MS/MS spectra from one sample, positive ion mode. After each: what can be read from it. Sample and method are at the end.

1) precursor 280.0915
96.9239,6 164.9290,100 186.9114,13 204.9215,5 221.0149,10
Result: The ion is C8H20NNaO6P+. Another ion of the same compound would help confirm this. Some main peaks are unassigned, so the spectrum may be mixed. Retention time: 0.2 min.

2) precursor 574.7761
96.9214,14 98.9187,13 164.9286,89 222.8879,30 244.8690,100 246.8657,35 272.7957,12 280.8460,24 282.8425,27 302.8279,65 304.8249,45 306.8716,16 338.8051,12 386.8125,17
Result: Likely inorganic or metal-containing ion. Retention time: 0.2 min.

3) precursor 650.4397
184.0729,100(C5H15NO4P+) 185.0741,11 650.4404,10(precursor)
Result: A weak lead: PC 25:1;O, C33H64NO9P, [M+H]+. Retention time: 7.5 min.

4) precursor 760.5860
146.9818,11 184.0727,100(C5H15NO4P+) 185.0759,8 476.3162,5 478.3269,15(C24H49NO6P+) 479.3367,4 552.5052,5 574.4843,4 698.4760,7 757.5532,11 760.5824,9(precursor)
Result: Likely formula C42H82NO8P ([M+H]+, ion C42H83NO8P+). Likely class: Glycerophospholipids. Retention time: 9.7 min.

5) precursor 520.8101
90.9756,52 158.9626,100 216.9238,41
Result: Likely inorganic or metal-containing ion. Retention time: 12.0 min.

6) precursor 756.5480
146.9810,55 184.0727,100(C5H15NO4P+) 226.9501,6 549.4879,6(C35H65O4+) 551.5047,20 552.5084,6 571.4724,9(C37H63O4+ loss of C5H16NO4P) 573.4863,20(C37H65O4+ loss of C5H14NO4P) 574.4910,7 695.4639,9 697.4813,25(C39H70O8P+ loss of C3H9N) 698.4780,10(C38H69NO8P+ loss of C4H10) 754.5357,15 756.5529,39(precursor)
Result: Likely formula C42H78NO8P ([M+H]+, ion C42H79NO8P+). Likely class: Glycerophospholipids. Retention time: 12.1 min.

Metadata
Source: Mus musculus
Acquired on: maXis
Study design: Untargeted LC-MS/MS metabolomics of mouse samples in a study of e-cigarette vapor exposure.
This injection: extract: methanol; method: C18 reversed-phase UHPLC, positive mode, maXis Impact
Data set: SEED - - E-cig
Accession: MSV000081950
